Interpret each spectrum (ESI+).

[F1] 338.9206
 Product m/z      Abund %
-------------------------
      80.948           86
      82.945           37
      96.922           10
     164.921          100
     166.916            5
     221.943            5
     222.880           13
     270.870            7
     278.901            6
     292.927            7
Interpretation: Likely inorganic or metal-containing ion. Confidence 0.80. RT 37 s.

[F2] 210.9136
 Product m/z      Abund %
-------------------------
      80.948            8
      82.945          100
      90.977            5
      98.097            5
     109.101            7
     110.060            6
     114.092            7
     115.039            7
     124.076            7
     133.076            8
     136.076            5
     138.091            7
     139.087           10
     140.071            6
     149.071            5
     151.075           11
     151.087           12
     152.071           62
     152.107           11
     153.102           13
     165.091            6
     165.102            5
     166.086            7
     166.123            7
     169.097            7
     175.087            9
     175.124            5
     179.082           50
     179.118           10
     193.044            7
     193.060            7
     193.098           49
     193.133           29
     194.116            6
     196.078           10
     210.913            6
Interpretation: No formula scored well. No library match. RT 40 s.

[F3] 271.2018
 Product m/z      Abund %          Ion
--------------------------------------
      79.054            4      C6H7+
      81.070           50      C6H9+
      99.081           25    C6H11O+
     109.065           40     C7H9O+
     114.092           20   C6H12NO+
     131.118           21  C6H15N2O+
     141.091          100   C8H13O2+
     271.203           28 C14H27N2O3+ (precursor)
Interpretation: Likely formula C14H26N2O3 ([M+H]+, ion C14H27N2O3+). Confidence 0.87. RT 178 s.

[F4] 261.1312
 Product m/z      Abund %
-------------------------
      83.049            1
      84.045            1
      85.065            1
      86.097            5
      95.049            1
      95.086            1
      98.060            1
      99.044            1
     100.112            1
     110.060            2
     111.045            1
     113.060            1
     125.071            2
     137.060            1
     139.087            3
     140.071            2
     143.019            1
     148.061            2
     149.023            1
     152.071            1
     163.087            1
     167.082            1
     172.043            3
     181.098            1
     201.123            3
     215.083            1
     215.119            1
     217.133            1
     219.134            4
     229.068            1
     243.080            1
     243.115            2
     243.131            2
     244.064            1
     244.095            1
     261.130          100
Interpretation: Small ions: 167.082 C8H11N2O2+, 163.087 C9H11N2O+, 152.071 C8H10NO2+, 140.071 C7H10NO2+, 139.087 C7H11N2O+, 125.071 C6H9N2O+, 110.060 C6H8NO+, 100.112 C6H14N+, 98.060 C5H8NO+, 95.086 C7H11+, 95.049 C6H7O+, 86.097 C5H12N+, 85.065 C5H9O+, 84.045 C4H6NO+, 83.049 C5H7O+. Commonly read as 86.097 (leucine or isoleucine immonium), though other structures fit. No formula scored well. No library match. RT 59 s.

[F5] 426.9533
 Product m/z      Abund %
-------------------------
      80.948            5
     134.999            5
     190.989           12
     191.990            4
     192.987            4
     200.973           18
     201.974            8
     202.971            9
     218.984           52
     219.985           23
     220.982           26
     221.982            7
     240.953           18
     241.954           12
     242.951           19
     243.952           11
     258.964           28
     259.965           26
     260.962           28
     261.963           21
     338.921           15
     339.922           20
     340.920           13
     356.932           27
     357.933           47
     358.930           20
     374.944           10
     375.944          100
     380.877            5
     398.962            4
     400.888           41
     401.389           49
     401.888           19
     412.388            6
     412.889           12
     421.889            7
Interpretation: Likely inorganic or metal-containing ion. Confidence 0.80. RT 36 s.

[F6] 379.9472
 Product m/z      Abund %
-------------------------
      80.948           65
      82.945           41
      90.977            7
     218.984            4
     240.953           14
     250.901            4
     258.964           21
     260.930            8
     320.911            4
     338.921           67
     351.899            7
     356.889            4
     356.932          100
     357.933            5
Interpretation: Likely inorganic or metal-containing ion. Confidence 0.80. RT 37 s.

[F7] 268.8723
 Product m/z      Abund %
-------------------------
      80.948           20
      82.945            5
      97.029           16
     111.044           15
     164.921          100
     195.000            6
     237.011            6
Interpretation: Likely inorganic or metal-containing ion. Confidence 0.80. RT 46 s.

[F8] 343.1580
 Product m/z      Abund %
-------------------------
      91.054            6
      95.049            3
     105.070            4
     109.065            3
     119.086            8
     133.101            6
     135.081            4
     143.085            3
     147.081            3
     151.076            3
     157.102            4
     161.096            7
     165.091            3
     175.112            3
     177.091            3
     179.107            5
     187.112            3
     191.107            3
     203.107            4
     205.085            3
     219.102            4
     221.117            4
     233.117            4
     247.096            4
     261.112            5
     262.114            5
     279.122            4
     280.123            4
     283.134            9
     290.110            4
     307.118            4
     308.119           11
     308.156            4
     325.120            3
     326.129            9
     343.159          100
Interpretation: Likely formula C16H20O7 ([M+NH4]+, ion C16H24NO7+). What was isolated is the M+1 isotope of that ion. Confidence 0.89. RT 252 s.

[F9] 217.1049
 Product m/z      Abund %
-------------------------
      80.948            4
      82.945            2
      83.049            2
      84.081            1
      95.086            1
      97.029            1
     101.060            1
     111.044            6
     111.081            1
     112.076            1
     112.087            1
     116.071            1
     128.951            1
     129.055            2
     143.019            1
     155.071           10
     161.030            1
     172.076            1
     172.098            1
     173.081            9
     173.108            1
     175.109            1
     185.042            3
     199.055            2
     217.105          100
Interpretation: Small ions: 173.081 C8H13O4+, 112.087 C5H10N3+, 112.076 C6H10NO+, 84.081 C5H10N+. No formula scored well. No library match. RT 49 s.

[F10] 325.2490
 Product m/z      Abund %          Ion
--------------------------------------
      81.070           12      C6H9+
      85.065           10     C5H9O+
     109.065           14     C7H9O+
     114.092           94   C6H12NO+
     119.086            9     C9H11+
     124.076           10   C7H10NO+
     127.076           17   C7H11O2+
     131.118          100  C6H15N2O+
     138.091           16   C8H12NO+
     143.118            9  C7H15N2O+
     145.101           10    C11H13+
     157.102            9    C12H13+
     159.081           10   C11H11O+
     173.096           14   C12H13O+
     199.181           15 C11H23N2O+
     201.091           12
     215.107           17
     219.099           12
     233.116           12
     243.101           13
     243.138            9
     251.132           10
     257.186           32 C13H25N2O3+ loss of C5H8
     261.111           17
     262.108            9
     275.102           11
     279.126           14
     289.109           16
     289.145           11
     290.105            9
     293.146           20
     307.124           25
     307.160           13
     308.115           21
     308.151           18
     325.251           86 C18H33N2O3+ (precursor)
Interpretation: Tentative composition C18H33N2O3+. Confidence 0.80. RT 241 s.

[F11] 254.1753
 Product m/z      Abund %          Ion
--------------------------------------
      81.070            1      C6H9+
      82.065            2     C5H8N+
      87.044            7    C4H7O2+
      98.060            1    C5H8NO+
      99.044            2    C5H7O2+
     103.039            2    C4H7O3+
     111.044            3    C6H7O2+
     117.055            2    C5H9O3+
     124.076            2   C7H10NO+
     124.112            9    C8H14N+
     126.091            2   C7H12NO+
     131.070            1   C6H11O3+
     152.071            1  C8H10NO2+
     162.092            1
     173.082            1
     176.070            1
     180.138            2 C11H18NO+ loss of C3H6O2
     190.086            2
     191.091            1
     192.102            2 C11H14NO2+ loss of C3H10O
     194.080            1
     194.117            2 C11H16NO2+ loss of C3H8O
     194.156            1
     208.098            3
     208.134            3 C12H18NO2+ loss of C2H6O
     208.169            1 C13H22NO+ loss of CH2O2
     209.128            2
     218.081            2
     218.118            2
     218.154            1 C14H20NO+ loss of 2 H2O
     222.076            1
     236.092            7
     236.128            5
     236.165           15 C14H22NO2+ loss of H2O
     237.125            5
     254.175          100 C14H24NO3+ (precursor)
Interpretation: Likely formula C14H23NO3 ([M+H]+, ion C14H24NO3+). Confidence 0.76. RT 140 s.

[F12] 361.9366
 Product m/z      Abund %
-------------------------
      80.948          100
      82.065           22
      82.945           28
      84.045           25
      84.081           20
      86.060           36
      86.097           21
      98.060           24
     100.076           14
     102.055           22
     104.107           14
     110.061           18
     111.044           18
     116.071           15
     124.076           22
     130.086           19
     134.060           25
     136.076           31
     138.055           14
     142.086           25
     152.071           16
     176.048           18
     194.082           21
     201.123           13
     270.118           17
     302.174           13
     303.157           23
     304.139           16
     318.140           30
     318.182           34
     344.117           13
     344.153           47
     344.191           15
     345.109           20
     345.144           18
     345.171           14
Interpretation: Small ions: 152.071 C8H10NO2+, 142.086 C7H12NO2+, 138.055 C7H8NO2+, 136.076 C8H10NO+, 130.086 C6H12NO2+, 124.076 C7H10NO+, 116.071 C5H10NO2+, 111.044 C6H7O2+, 104.107 C5H14NO+, 102.055 C4H8NO2+, 100.076 C5H10NO+, 98.060 C5H8NO+, 86.097 C5H12N+, 86.060 C4H8NO+, 84.081 C5H10N+, 84.045 C4H6NO+, 82.065 C5H8N+. Commonly read as 136.076 (tyrosine immonium), 86.097 (leucine or isoleucine immonium), 84.081 (lysine or pipecolate immonium), though other structures fit. No formula scored well. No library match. RT 39 s.

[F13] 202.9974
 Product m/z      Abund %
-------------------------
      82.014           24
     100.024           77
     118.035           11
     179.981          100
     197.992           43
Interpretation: Likely magnesium adduct ion: MgC4H7N2O4S+. Confidence 0.50. RT 40 s.

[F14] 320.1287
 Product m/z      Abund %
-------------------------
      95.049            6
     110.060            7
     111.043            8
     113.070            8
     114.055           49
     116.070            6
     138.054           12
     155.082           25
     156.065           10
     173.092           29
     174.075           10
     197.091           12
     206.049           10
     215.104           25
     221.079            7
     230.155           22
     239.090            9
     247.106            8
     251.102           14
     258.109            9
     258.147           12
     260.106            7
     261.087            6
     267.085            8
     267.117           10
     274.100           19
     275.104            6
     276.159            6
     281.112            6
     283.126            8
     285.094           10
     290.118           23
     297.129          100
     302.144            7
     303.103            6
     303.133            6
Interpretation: Neutral losses: CH2O to 290.118. Small ions: 173.092 C7H13N2O3+, 155.082 C7H11N2O2+, 116.070 C5H10NO2+, 114.055 C5H8NO2+, 95.049 C6H7O+. No formula scored well. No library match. RT 92 s.

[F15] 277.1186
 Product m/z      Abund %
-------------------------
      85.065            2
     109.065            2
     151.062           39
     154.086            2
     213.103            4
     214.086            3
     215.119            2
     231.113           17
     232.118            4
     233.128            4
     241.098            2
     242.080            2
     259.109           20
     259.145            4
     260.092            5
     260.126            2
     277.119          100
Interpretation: Ion formula C14H17N2O4+; adduct and structure open. RT 112 s.

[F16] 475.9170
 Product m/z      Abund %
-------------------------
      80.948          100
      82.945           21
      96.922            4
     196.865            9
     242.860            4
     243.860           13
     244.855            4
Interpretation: Likely inorganic or metal-containing ion. Confidence 0.80. RT 38 s.

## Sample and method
Source given for the study: Ocean Environmental Samples
Instrument: Q Exactive
Study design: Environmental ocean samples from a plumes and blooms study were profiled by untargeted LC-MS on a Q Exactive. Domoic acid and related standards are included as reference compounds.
Method: Q Exactive LC-MS
Data set: 220420 PlumesBlooms EnvMetabOrbi
Accession: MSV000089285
